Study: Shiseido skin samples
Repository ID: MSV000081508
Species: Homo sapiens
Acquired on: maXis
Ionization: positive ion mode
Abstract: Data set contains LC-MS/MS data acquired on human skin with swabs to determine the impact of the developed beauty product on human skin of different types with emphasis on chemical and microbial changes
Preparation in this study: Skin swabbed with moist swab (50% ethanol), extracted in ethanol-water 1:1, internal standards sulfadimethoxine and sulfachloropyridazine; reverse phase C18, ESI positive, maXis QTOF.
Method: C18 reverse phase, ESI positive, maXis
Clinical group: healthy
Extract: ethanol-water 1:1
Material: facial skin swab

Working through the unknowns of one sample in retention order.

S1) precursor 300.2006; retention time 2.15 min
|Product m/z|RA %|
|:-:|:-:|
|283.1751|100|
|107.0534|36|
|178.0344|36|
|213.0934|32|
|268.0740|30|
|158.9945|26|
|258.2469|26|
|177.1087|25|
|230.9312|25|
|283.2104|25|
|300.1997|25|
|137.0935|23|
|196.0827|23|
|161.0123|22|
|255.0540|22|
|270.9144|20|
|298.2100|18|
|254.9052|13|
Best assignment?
Ion formula probably C12H30NO7+. A better scan would help confirm this. Much of the strong signal is not assigned to this ion.

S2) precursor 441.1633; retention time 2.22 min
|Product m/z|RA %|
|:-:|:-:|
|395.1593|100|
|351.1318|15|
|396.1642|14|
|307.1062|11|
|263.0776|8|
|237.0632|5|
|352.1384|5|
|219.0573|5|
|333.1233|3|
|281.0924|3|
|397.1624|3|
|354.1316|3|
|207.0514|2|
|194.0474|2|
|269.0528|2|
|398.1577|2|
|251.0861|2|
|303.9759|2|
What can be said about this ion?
Neutral losses: CH2O2 to 395.1593. Tentative formulas, best first: C23H25N2O7+ (score 0.30, explains 97%); C18H25N4O9+ (score 0.09, explains 97%). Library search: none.

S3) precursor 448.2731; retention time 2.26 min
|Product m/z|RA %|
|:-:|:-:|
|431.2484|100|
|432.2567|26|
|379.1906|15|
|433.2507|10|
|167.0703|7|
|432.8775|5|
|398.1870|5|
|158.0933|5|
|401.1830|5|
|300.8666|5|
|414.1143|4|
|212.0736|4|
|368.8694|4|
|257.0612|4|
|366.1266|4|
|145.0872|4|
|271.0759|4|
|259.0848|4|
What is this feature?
Neutral losses: NH3 to 431.2484. Tentative formulas, best first: C22H42NO6S+ (score 0.51, explains 56%); C25H39ClN3O2+ (score 0.08, explains 56%). If C22H42NO6S+: fragment formulas: 431.2484 C22H39O6S+, 167.0703 C9H11O3+. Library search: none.

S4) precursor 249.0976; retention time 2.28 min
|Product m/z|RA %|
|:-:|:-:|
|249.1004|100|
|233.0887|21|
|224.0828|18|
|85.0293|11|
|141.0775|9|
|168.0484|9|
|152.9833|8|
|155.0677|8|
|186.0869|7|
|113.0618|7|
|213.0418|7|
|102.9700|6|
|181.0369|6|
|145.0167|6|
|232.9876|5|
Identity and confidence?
Neutral losses: C5H8 to 181.0369. Fragments with one fitting formula: 85.0293 C4H5O2+. No formula scored well. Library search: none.

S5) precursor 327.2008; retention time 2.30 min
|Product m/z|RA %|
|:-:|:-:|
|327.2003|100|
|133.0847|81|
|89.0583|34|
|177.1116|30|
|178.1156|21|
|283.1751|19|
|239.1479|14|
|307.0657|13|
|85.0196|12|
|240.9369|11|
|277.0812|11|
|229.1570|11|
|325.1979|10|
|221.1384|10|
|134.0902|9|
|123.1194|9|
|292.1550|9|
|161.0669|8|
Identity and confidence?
Tentatively heptaethylene glycol, OCCOCCOCCOCCOCCOCCOCCO (C14H30O8, [M+H]+).
Candidates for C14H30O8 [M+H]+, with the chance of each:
  heptaethylene glycol, OCCOCCOCCOCCOCCOCCOCCO, p=0.58
  CCOC(O)COCCOCCOCCOCCOCCO, p=0.03
  other, p=0.39
Assigned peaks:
  89.0583: C4H9O2+
  133.0847: C6H13O3+
  177.1116: C8H17O4+
  221.1384: C10H21O5+
  239.1479: C10H23O6+
  283.1751: C12H27O7+

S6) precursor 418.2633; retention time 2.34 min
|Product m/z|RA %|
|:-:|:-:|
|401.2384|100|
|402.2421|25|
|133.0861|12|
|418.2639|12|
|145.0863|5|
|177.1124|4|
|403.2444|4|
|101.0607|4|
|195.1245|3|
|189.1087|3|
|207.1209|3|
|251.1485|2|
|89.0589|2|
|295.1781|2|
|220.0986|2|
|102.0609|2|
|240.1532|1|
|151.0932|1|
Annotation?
Likely formula C17H36O10 ([M+NH4]+, ion C17H40NO10+).
Candidates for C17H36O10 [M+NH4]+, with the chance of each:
  OCCOCCOCCOCCOCC(O)COCCOCCOCCO (in silico), p=0.06
  OCCOCCOCCOCCOCCOCC(O)COCCOCCO (in silico), p=0.05
  other, p=0.89
Assigned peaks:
  133.0861: C6H13O3+
  145.0863: C7H13O3+
  401.2384: C17H37O10+
  418.2639: precursor

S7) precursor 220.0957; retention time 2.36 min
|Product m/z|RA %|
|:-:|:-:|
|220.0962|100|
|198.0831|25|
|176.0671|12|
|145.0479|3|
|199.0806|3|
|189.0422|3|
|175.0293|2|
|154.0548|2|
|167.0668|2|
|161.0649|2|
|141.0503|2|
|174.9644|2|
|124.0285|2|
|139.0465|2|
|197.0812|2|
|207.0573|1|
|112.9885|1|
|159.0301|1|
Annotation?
Ion formula probably C12H14NO3+. A better scan would help confirm this.

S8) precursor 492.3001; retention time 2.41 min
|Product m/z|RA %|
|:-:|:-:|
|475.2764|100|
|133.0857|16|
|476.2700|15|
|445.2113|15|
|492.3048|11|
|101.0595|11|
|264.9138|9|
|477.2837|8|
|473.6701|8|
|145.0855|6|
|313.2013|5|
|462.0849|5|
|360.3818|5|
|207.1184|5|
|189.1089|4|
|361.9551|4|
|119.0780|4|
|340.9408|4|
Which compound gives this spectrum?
Neutral losses: NH3 to 475.2764. Tentative formulas, best first: C24H46NO7S+ (score 0.31, explains 63%). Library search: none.

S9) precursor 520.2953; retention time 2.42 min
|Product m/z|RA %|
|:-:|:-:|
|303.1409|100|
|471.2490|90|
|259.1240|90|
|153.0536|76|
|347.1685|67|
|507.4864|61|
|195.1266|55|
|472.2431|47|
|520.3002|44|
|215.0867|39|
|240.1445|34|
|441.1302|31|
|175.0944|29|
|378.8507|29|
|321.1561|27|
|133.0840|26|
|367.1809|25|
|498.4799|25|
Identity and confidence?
No formula scored well. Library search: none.

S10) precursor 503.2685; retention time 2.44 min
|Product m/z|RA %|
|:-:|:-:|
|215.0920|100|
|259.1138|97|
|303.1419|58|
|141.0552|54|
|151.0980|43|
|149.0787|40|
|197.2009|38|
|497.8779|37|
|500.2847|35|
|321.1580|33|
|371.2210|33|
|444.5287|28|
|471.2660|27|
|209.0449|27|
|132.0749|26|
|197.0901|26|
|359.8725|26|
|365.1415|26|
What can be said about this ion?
No formula scored well. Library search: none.

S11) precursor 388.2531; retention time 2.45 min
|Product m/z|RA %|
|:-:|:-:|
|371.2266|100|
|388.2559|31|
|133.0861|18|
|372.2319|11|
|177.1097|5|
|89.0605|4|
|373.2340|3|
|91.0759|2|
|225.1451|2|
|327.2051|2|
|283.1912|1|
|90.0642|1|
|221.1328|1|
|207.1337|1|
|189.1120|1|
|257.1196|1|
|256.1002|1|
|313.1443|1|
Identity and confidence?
[M+NH4]+ of C16H34O9, probably Octaethylene glycol, OCCOCCOCCOCCOCCOCCOCCOCCO. Likely class: Organooxygen compounds.
Candidates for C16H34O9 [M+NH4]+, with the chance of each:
  Octaethylene glycol, OCCOCCOCCOCCOCCOCCOCCOCCO, p=0.89
  other, p=0.11
Assigned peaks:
  133.0861: C6H13O3+ (piece *CCOCCOCCO)
  371.2266: C16H35O9+
  388.2559: precursor

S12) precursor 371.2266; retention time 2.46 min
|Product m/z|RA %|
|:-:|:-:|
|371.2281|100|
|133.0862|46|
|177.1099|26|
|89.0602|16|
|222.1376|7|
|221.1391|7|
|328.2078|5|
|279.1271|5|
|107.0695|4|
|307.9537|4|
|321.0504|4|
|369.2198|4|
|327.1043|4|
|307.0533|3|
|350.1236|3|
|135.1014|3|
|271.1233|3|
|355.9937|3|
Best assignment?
[M+H]+ of C16H34O9, probably Octaethylene glycol, OCCOCCOCCOCCOCCOCCOCCOCCO. Likely class: Organooxygen compounds. A better scan would help confirm this.
Candidates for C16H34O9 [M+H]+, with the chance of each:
  Octaethylene glycol, OCCOCCOCCOCCOCCOCCOCCOCCO, p=0.83
  other, p=0.17
Assigned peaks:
  89.0602: C4H9O2+ (piece *CCOCCO)
  107.0695: C4H11O3+ (piece *OCCOCCO)
  133.0862: C6H13O3+ (piece *CCOCCOCCO)
  135.1014: C6H15O3+ (piece *CCOCCOCCO)
  221.1391: C10H21O5+ (piece *CCOCCOCCOCCOCCO)
  371.2281: precursor

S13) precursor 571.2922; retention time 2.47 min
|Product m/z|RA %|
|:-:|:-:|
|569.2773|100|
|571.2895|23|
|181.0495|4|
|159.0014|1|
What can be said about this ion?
Ion formula probably C33H39N4O5+.

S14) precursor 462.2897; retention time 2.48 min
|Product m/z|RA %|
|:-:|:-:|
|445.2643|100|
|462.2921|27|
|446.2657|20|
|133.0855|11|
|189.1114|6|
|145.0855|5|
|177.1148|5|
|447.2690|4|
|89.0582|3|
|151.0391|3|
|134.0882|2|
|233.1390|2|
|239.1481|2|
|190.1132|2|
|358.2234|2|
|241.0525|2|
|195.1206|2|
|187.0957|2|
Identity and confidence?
Likely formula C19H40O11 ([M+NH4]+, ion C19H44NO11+). Likely class: Glycerolipids.
Candidates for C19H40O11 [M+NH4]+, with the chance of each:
  OCCOCCOCCOCCOCCOCC(O)COCCOCCOCCO (in silico), p=0.09
  OCCOCCOCCOCCOCC(O)COCCOCCOCCOCCO (in silico), p=0.07
  other, p=0.84
Assigned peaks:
  133.0855: C6H13O3+
  145.0855: C7H13O3+
  189.1114: C9H17O4+
  445.2643: C19H41O11+
  462.2921: precursor

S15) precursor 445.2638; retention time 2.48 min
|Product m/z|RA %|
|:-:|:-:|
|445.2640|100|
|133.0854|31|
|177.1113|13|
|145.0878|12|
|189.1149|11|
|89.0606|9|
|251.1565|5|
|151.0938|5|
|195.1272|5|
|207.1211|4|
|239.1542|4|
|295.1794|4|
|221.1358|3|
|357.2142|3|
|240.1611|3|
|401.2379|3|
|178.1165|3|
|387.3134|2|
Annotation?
Likely formula C19H40O11 ([M+H]+, ion C19H41O11+).
Assigned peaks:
  89.0606: C4H9O2+
  133.0854: C6H13O3+
  145.0878: C7H13O3+
  177.1113: C8H17O4+
  207.1211: C9H19O5+
  357.2142: C15H33O9+
  401.2379: C17H37O10+
  445.2640: precursor
